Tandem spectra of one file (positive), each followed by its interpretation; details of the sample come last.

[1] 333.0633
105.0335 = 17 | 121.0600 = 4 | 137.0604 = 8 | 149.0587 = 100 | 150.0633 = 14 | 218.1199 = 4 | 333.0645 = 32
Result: Likely Sulfadimethoxine, COc1cc(NS(=O)(=O)c2ccc(N)cc2)nc(OC)n1 (C12H14N4O4S, [M+Na]+). Class: Benzene and substituted derivatives. This ion alone may not settle the call. Confidence 0.74. Elutes at 262 s.

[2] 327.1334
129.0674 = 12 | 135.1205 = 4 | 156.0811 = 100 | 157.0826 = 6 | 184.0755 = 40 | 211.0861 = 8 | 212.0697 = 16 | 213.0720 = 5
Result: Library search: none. Tentative formulas, best first: C18H19N2O4+ 0.41. Low-mass fragments fit 156.0811 C11H10N+. Elutes at 295 s.

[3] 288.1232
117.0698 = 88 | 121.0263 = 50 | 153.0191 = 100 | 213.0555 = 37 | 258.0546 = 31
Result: Fragments: 213.0555 C13H9O3+, 153.0191 C7H5O4+, 117.0698 C9H9+. Tentative composition C16H18NO4+. Confidence 0.64. Elutes at 305 s.

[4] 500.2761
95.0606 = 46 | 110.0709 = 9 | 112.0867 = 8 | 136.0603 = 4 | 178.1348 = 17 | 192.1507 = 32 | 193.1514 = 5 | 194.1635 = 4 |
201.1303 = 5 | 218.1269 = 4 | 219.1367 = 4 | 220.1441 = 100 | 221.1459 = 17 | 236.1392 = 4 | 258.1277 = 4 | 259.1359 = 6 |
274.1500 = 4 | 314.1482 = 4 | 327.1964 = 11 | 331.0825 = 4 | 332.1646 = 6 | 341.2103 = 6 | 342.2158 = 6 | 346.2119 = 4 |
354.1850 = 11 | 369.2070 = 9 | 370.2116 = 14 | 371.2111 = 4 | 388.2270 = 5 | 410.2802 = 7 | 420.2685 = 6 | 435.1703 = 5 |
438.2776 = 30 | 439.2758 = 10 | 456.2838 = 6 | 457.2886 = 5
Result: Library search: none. Formula: undetermined. Low-mass fragments fit 112.0867 C5H10N3+, 110.0709 C5H8N3+, 95.0606 C5H7N2+. Elutes at 309 s.

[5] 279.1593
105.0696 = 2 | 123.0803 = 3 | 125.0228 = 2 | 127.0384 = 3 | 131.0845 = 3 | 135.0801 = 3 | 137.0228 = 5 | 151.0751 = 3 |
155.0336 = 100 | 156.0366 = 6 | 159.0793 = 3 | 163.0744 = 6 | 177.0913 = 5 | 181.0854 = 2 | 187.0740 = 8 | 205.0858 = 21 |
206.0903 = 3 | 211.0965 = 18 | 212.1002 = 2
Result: Fragment formulas: 211.0965 C11H15O4+, 205.0858 C12H13O3+, 155.0336 C7H7O4+. Likely CC(C)=CCC1=C(O)C(O)(CC=C(C)C)C(=O)CC1=O (C16H22O4, [M+H]+). Confidence 0.74. Elutes at 322 s.
Chance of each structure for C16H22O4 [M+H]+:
  74% CC(C)=CCC1=C(O)C(O)(CC=C(C)C)C(=O)CC1=O
  26% none of these

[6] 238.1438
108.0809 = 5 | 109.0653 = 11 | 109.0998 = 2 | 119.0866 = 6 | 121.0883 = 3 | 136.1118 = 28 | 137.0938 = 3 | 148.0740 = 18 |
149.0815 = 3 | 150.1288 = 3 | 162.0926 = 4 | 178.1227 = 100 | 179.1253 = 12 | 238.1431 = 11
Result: Fragments: 178.1227 C11H16NO+, 136.1118 C9H14N+, 109.0653 C7H9O+, 108.0809 C7H10N+. Likely formula C13H19NO3 ([M+H]+, ion C13H20NO3+). Confidence 0.89. Elutes at 331 s.

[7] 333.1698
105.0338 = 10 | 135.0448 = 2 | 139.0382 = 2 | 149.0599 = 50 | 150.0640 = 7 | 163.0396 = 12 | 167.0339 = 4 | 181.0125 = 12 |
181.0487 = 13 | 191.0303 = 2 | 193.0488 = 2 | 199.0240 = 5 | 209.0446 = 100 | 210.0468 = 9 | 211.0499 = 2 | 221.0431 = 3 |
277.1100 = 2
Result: Peaks explained: 209.0446 C10H9O5+, 149.0599 C9H9O2+. Tentative composition C19H25O5+. Confidence 0.67. Elutes at 345 s.

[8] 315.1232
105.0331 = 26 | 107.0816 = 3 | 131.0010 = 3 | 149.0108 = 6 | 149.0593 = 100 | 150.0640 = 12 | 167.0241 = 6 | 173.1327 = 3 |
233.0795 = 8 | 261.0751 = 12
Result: Main product ions: 149.0593 C9H9O2+, 105.0331 C7H5O+. Likely Diethylene glycol dibenzoate, O=C(OCCOCCOC(=O)c1ccccc1)c1ccccc1 or a close isomer (C18H18O5, [M+H]+). Confidence 0.87. Elutes at 355 s.
Chance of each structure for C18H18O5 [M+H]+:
  41% Diethylene glycol dibenzoate, O=C(OCCOCCOC(=O)c1ccccc1)c1ccccc1
  59% none of these

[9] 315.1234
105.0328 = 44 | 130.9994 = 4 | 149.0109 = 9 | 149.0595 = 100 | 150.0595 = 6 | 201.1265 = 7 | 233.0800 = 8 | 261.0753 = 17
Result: Peaks explained: 149.0595 C9H9O2+, 105.0328 C7H5O+. Likely Diethylene glycol dibenzoate, O=C(OCCOCCOC(=O)c1ccccc1)c1ccccc1 or a close isomer (C18H18O5, [M+H]+). Confidence 0.87. Elutes at 357 s.
Chance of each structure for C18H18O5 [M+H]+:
  41% Diethylene glycol dibenzoate, O=C(OCCOCCOC(=O)c1ccccc1)c1ccccc1
  59% none of these

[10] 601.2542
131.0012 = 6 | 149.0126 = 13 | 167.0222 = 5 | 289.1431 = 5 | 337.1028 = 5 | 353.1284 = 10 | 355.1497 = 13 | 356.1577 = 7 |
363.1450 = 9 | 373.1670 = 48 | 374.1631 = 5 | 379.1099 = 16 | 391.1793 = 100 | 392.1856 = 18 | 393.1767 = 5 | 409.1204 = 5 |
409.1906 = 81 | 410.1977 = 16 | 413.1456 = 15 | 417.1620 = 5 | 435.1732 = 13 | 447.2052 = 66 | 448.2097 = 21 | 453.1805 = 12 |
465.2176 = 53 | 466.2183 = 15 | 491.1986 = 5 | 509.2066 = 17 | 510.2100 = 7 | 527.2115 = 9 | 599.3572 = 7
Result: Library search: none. Tentative formulas, best first: C26H41N4O10S+ 0.16. Elutes at 357 s.

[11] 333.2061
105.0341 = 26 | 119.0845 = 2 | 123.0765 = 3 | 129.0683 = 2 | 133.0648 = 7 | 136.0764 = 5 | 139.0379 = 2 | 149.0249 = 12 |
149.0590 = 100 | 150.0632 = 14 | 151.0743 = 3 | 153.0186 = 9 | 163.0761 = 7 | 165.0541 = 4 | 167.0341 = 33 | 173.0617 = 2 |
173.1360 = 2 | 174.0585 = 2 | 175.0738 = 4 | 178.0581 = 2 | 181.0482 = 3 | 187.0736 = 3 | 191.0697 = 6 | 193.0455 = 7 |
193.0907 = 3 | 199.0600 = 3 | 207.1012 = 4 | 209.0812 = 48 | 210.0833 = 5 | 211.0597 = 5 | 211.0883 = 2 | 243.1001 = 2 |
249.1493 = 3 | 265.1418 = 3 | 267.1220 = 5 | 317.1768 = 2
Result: Main product ions: 209.0812 C11H13O4+, 149.0590 C9H9O2+. Likely formula C20H28O4 ([M+H]+, ion C20H29O4+). Confidence 0.85. Elutes at 363 s.
Chance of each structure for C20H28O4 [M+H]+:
  17% Hulupone, CC(C)=CCC1(CC=C(C)C)C(=O)C(O)=C(C(=O)CC(C)C)C1=O
  83% none of these

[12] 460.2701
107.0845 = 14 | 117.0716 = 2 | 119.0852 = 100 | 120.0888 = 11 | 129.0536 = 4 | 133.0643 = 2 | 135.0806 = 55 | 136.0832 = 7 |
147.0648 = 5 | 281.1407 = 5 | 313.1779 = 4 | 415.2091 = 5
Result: Tentative composition C26H38NO6+. A better scan would help confirm this. Confidence 0.78. Elutes at 379 s.

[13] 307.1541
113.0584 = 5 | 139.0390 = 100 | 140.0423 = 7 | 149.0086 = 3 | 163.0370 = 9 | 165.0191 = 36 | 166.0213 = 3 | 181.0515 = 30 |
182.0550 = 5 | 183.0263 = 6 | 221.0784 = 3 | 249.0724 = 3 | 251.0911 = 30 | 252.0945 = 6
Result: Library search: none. Formula: undetermined. Neutral losses: C4H8 to 251.0911. Low-mass fragments fit 139.0390 C7H7O3+. Elutes at 382 s.

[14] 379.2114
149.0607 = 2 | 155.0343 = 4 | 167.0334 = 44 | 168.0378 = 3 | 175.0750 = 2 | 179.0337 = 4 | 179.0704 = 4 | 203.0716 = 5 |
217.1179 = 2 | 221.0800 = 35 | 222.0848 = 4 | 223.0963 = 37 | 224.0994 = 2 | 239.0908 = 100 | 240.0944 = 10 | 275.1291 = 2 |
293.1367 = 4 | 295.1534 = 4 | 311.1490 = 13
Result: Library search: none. Tentative formulas, best first: C21H31O6+ 0.83. If right, neutral C21H30O6, [M+H]+. Under C21H31O6+: main product ions: 239.0908 C12H15O5+, 223.0963 C12H15O4+, 221.0800 C12H13O4+, 167.0334 C8H7O4+. Neutral losses: C5H8 to 311.1490. Elutes at 395 s.

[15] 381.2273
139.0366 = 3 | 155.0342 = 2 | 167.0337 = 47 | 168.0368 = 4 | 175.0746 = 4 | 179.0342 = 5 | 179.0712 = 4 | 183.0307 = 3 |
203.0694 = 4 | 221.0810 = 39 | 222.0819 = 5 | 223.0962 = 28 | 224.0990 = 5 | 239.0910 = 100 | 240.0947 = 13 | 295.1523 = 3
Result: Fragment formulas: 239.0910 C12H15O5+, 223.0962 C12H15O4+, 221.0810 C12H13O4+, 167.0337 C8H7O4+. Likely formula C21H32O6 ([M+H]+, ion C21H33O6+). Confidence 0.83. Elutes at 398 s.

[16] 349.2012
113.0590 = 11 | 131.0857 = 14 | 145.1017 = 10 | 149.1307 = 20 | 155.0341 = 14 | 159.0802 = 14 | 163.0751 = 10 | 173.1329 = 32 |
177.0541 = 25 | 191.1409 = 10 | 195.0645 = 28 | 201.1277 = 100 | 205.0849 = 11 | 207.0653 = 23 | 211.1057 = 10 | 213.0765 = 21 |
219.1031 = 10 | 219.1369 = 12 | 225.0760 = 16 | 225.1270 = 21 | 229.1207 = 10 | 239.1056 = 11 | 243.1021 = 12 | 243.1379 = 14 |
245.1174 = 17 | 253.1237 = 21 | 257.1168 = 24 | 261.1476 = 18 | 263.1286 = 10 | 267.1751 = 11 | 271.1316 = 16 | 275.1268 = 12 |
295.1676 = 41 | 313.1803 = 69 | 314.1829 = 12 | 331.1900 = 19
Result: [M+H]+ of C20H28O5; best candidate, uncertain: Isocohumulone, CC(C)=CCC(=O)C1(O)C(O)=C(C(=O)C(C)C)C(=O)C1CC=C(C)C. Confidence 0.56. Elutes at 400 s.
Chance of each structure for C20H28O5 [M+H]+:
  56% Isocohumulone, CC(C)=CCC(=O)C1(O)C(O)=C(C(=O)C(C)C)C(=O)C1CC=C(C)C
  8% CC(C)=CCC12CC(C(C)(C)O)C(C(=O)C(C(=O)C(C)C)=C1O)C2=O
  36% none of these

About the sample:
Source given for the study: food metagenome
MS platform: maXis
Study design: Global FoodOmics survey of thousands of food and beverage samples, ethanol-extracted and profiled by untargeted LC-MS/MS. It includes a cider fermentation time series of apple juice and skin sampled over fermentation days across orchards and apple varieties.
Material: beverage
Method: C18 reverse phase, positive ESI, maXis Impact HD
Extract: ethanol-water
Dataset: GFOP - Food - Plate1-26;28
